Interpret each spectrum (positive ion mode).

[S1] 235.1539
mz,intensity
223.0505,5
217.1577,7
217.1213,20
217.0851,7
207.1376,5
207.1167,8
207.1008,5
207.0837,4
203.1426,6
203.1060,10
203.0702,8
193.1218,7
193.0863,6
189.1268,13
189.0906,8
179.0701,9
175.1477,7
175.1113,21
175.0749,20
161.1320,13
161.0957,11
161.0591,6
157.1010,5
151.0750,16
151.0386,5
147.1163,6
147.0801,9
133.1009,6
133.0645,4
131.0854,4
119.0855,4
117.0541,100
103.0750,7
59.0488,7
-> C11H23O5+; most likely C11H22O5 as [M+H]+. No structure assigned. It comes off at 6.3 min.
Peak assignments: m/z 59.0488 C3H7O+; m/z 103.0750 C5H11O2+; m/z 117.0541 C5H9O3+; m/z 119.0855 C9H11+; m/z 133.1009 C10H13+; m/z 147.0801 C10H11O+ (loss of CH12O4); m/z 151.0750 C9H11O2+ (loss of C2H12O3)

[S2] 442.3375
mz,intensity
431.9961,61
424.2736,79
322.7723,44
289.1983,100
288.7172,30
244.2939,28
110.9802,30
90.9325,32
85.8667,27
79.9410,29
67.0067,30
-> Best ion formula, uncertain: C21H48NO8+. A better scan would help confirm this. It comes off at 6.4 min.

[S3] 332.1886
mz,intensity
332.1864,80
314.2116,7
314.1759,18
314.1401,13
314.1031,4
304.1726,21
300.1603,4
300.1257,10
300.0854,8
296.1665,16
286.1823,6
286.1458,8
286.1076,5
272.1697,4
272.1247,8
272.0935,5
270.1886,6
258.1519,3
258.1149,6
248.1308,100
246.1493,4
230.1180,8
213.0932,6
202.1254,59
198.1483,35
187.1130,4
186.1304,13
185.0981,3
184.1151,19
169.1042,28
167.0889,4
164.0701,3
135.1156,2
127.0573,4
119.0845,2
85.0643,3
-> C16H30NO4S+; most likely C16H29NO4S as [M+H]+. No structure assigned. It comes off at 6.1 min.
Peak assignments: m/z 167.0889 C10H15S+; m/z 169.1042 C10H17S+; m/z 184.1151 C10H18NS+; m/z 186.1304 C10H20NS+; m/z 198.1483 C11H20NO2+; m/z 202.1254 C10H20NOS+; m/z 213.0932 C11H17O2S+; m/z 248.1308 C11H22NO3S+ (loss of C5H8O); m/z 258.1149 C12H20NO3S+ (loss of C4H10O); m/z 286.1458 C14H24NO3S+ (loss of C2H6O); m/z 286.1823 C15H28NO2S+ (loss of CH2O2); m/z 296.1665 C16H26NO2S+ (loss of 2 H2O); m/z 332.1864 C16H30NO4S+ (precursor)

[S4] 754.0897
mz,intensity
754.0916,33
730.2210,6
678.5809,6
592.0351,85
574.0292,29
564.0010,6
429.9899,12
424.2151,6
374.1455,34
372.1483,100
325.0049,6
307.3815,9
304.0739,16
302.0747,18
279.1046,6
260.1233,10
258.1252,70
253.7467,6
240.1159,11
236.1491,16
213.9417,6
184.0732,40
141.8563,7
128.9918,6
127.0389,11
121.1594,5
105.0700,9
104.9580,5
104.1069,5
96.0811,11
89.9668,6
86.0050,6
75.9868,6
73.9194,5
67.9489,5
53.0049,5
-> Neutral losses: C6H10O5 to 592.0351. By mass alone: 127.0389 C6H7O3+, 104.1069 C5H14NO+. Formula: undetermined. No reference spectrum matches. It comes off at 6.3 min.

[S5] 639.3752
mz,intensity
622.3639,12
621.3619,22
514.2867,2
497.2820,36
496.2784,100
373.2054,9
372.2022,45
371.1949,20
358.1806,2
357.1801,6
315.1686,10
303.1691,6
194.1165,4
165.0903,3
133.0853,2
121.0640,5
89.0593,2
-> Best ion formula, uncertain: C35H51N4O7+. It comes off at 6.5 min.
Peak assignments: m/z 121.0640 C8H9O+; m/z 303.1691 C17H23N2O3+; m/z 315.1686 C18H23N2O3+; m/z 357.1801 C20H25N2O4+; m/z 371.1949 C21H27N2O4+; m/z 372.2022 C21H28N2O4+•; m/z 496.2784 C28H38N3O5+; m/z 621.3619 C35H49N4O6+ (loss of H2O)

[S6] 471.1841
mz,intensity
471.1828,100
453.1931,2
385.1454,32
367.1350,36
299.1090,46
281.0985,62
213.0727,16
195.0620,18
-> [M+Na]+ of C20H32O11, probably CC(O)CC(=O)OC(C)CC(=O)OC(C)CC(=O)OC(C)CC(=O)OC(C)CC(=O)O. Likely class: Carboxylic acids and derivatives. It comes off at 6.3 min.
Peak assignments: m/z 195.0620 C8H12NaO4+; m/z 213.0727 C8H14NaO5+; m/z 281.0985 C12H18NaO6+; m/z 299.1090 C12H20NaO7+; m/z 367.1350 C16H24NaO8+; m/z 385.1454 C16H26NaO9+ (loss of C4H6O2); m/z 471.1828 C20H32NaO11+ (precursor)
Ranked candidates for C20H32O11 [M+Na]+: CC(O)CC(=O)OC(C)CC(=O)OC(C)CC(=O)OC(C)CC(=O)OC(C)CC(=O)O, p=0.78; none of these, p=0.22

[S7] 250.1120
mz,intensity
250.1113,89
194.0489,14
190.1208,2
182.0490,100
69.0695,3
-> [M+H]+ of C11H15N5S, probably N-(3-methylbut-2-enyl)-2-methylsulfanyl-7H-purin-6-amine, CSc1nc(NCC=C(C)C)c2[nH]cnc2n1. Likely class: Imidazopyrimidines. It comes off at 6.3 min.
Peak assignments: m/z 182.0490 C6H8N5S+ (loss of C5H8); m/z 194.0489 C7H8N5S+ (loss of C4H8); m/z 250.1113 C11H16N5S+ (precursor)
Ranked candidates for C11H15N5S [M+H]+: N-(3-methylbut-2-enyl)-2-methylsulfanyl-7H-purin-6-amine, CSc1nc(NCC=C(C)C)c2[nH]cnc2n1, p=0.75; none of these, p=0.25

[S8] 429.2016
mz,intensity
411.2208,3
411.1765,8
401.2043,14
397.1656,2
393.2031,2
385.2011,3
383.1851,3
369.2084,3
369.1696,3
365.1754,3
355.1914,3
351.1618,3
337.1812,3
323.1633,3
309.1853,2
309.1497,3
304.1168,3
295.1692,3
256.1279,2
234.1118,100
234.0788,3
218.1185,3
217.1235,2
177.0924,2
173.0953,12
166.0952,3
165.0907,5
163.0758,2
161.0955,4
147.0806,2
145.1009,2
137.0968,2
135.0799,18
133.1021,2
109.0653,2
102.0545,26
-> C23H29N2O6+; most likely C23H28N2O6 as [M+H]+. No structure assigned. It comes off at 6.3 min.
Peak assignments: m/z 102.0545 C4H8NO2+; m/z 135.0799 C9H11O+; m/z 165.0907 C10H13O2+; m/z 173.0953 C12H13O+; m/z 234.1118 C13H16NO3+; m/z 401.2043 C22H29N2O5+ (loss of CO)
Ranked candidates for C23H28N2O6 [M+H]+: CC(C)(c1ccc(OCC(O)CNC=O)cc1)c1ccc(OCC2CNC(=O)O2)cc1 (in silico), p=0.15; none of these, p=0.85

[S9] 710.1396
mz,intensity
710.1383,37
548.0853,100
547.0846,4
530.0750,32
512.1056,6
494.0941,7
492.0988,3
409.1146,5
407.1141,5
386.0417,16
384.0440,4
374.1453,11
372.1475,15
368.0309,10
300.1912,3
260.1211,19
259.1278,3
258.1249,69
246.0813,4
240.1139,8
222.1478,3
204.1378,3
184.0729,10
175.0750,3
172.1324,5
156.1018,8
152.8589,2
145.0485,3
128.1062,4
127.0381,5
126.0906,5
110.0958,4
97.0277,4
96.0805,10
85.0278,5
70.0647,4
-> Neutral losses: C6H10O5 to 548.0853, C6H12O6 to 530.0750. By mass alone: 172.1324 C9H18NO2+, 127.0381 C6H7O3+, 126.0906 C7H12NO+, 96.0805 C6H10N+. Formula: undetermined. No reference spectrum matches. It comes off at 6.2 min.

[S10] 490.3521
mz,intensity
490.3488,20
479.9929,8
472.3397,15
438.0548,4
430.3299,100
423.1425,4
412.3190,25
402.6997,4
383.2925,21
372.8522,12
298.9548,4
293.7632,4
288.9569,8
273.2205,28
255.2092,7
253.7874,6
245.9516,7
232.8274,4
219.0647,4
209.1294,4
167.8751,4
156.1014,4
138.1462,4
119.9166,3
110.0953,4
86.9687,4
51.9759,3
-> C29H48NO5+; most likely C29H47NO5 as [M+H]+. No structure assigned. Likely class: Steroids and steroid derivatives. It comes off at 6.4 min.
Peak assignments: m/z 110.0953 C7H12N+; m/z 156.1014 C8H14NO2+; m/z 255.2092 C19H27+; m/z 273.2205 C19H29O+; m/z 383.2925 C26H39O2+; m/z 412.3190 C27H42NO2+ (loss of C2H6O3); m/z 430.3299 C27H44NO3+ (loss of C2H4O2); m/z 472.3397 C29H46NO4+ (loss of H2O); m/z 490.3488 C29H48NO5+ (precursor)
Ranked candidates for C29H47NO5 [M+H]+: CC(=O)OC1CC(CO)CNC12OC1CC3C4CCC5CC(O)CCC5(C)C4CCC3(C)C1C2C (in silico), p=0.17; none of these, p=0.83

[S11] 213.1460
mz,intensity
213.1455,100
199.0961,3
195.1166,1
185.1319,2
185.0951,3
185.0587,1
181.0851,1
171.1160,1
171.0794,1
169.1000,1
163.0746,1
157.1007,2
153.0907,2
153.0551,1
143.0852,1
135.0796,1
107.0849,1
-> By mass alone: 153.0907 C9H13O2+, 107.0849 C8H11+. Formula: undetermined. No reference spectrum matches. It comes off at 6.2 min.

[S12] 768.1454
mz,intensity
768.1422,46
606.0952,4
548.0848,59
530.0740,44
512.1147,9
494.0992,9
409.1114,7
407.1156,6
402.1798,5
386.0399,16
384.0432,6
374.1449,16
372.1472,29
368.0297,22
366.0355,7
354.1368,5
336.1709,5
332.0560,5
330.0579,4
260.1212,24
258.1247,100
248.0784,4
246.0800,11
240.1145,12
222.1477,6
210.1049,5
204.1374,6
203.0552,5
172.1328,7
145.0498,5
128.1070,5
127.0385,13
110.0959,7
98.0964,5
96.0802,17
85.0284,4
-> By mass alone: 172.1328 C9H18NO2+, 127.0385 C6H7O3+, 110.0959 C7H12N+, 98.0964 C6H12N+, 96.0802 C6H10N+. Formula: undetermined. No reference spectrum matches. It comes off at 6.1 min.

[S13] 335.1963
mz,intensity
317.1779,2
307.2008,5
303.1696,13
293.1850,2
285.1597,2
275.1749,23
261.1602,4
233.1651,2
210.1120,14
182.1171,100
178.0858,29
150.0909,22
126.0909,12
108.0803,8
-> C18H27N2O4+; most likely C18H26N2O4 as [M+H]+. No structure assigned. It comes off at 6.3 min.
Peak assignments: m/z 108.0803 C7H10N+; m/z 126.0909 C7H12NO+; m/z 150.0909 C9H12NO+; m/z 178.0858 C10H12NO2+; m/z 182.1171 C10H16NO2+; m/z 210.1120 C11H16NO3+; m/z 275.1749 C16H23N2O2+ (loss of C2H4O2); m/z 303.1696 C17H23N2O3+ (loss of CH4O); m/z 307.2008 C17H27N2O3+ (loss of CO)

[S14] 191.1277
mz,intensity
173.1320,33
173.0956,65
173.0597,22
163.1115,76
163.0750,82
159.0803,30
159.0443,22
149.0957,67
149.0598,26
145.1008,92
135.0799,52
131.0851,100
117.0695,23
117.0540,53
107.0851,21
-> Composition C9H19O4+; not identified further. A better scan would help confirm this. It comes off at 6.2 min.

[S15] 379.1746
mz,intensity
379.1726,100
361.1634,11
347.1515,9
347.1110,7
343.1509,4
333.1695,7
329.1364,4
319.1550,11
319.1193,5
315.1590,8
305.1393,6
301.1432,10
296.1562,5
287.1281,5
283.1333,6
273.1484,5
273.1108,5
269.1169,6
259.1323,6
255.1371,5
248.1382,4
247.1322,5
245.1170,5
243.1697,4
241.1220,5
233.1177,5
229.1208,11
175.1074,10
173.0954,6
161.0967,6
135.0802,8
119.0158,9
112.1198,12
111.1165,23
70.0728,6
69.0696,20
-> C20H27O7+; most likely C20H26O7 as [M+H]+. No structure assigned. It comes off at 6.1 min.

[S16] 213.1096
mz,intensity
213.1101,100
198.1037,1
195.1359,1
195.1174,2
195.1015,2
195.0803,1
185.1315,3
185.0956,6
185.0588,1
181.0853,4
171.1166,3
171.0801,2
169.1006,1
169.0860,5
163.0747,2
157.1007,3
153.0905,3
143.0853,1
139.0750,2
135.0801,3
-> Composition C9H18NaO4+; not identified further. Another ion of the same compound would help confirm this. It comes off at 6.2 min.

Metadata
Source given for the study: environmental samples
Acquired on: LTQ Orbitrap Elite
Material: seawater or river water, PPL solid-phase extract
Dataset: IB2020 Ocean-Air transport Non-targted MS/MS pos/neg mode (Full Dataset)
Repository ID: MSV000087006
